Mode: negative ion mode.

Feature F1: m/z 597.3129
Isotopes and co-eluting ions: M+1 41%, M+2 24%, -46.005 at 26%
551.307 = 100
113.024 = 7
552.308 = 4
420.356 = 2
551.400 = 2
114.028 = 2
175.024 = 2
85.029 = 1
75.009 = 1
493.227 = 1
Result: Neutral losses: CH2O2 to 551.307. RT = 6.3 min Collision energy 30.

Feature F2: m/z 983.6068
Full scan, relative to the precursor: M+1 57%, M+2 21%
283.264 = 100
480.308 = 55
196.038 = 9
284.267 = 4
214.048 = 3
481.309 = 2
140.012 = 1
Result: Tentative composition C46H94N2NaO14P2-. Another ion of the same compound would help confirm this. Confidence 0.88. RT = 6.2 min Collision energy 30.
Annotated peaks: 283.264 C18H35O2-

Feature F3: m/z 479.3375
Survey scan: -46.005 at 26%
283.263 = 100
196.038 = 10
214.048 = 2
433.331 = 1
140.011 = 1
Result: No annotation. RT = 6.2 min Collision energy 30.

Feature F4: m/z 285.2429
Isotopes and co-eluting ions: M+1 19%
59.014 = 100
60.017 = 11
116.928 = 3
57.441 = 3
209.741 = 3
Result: Tentative composition C17H33O3-. Confidence 0.89. RT = 6.5 min Collision energy 30.
Annotated peaks: 59.014 C2H3O2-

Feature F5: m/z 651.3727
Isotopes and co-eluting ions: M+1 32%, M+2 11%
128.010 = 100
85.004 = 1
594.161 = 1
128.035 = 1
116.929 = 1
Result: Candidate ion formulas, none certain: C29H56N4O10P- (score 0.41, explains 85%). RT = 6.3 min Collision energy 30.

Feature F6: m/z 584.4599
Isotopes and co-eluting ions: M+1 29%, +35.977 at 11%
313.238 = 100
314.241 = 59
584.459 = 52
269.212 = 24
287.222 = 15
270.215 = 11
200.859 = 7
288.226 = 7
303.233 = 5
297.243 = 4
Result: Tentative composition C34H63O7-. What was isolated is the M+1 isotope of that ion. Confidence 0.72. RT = 6.1 min Collision energy 30.

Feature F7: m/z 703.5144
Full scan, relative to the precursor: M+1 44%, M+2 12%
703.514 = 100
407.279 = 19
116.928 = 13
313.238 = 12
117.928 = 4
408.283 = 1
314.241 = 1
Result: Ion C42H71O8-, likely [M-H]- of C42H72O8; structure open. Likely class: Steroids and steroid derivatives. Confidence 0.82. RT = 6.7 min Collision energy 30.
Annotated peaks: 313.238 C18H33O4-; 407.279 C24H39O5-; 703.514 C42H71O8- (precursor)
Possible structures for C42H72O8 [M-H]- (probability): CC(CCC(=O)O)C1CCC2C3C(O)CC4CC(OC(=O)CCCCCCCCCCCCCCCCC(=O)O)CCC4(C)C3CC(O)C12C (in silico) 11%; CC(CCC(=O)OC(=O)CCCCCCCCCCCCCCCCC(=O)O)C1CCC2C3C(O)CC4CC(O)CCC4(C)C3CC(O)C12C (in silico) 7%; not listed 82%

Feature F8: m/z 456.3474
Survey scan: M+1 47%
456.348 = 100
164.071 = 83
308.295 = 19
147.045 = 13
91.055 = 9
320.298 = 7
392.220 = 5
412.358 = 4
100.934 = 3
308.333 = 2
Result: Tentatively the lipid FA 20:1 amide of phenylalanine (C29H47NO3, [M-H]-). Confidence 0.58. RT = 6.5 min Collision energy 30.
Annotated peaks: 91.055 C7H7-; 147.045 C9H7O2-; 164.071 C9H10NO2-; 308.295 C20H38NO-; 412.358 C28H46NO- loss of CO2; 456.348 C29H46NO3- (precursor)

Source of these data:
Source: Mus musculus
Acquired on: Thermo Orbitrap Exploris 120
Study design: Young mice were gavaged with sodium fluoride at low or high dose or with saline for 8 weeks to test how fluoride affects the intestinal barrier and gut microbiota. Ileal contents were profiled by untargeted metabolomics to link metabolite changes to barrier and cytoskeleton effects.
Run details: strain: C57BL/6J; treatment: saline control (gavage); time: 8 weeks; material: ileal contents; extract: 80% methanol-water; dose: 0 mg/kg
Title: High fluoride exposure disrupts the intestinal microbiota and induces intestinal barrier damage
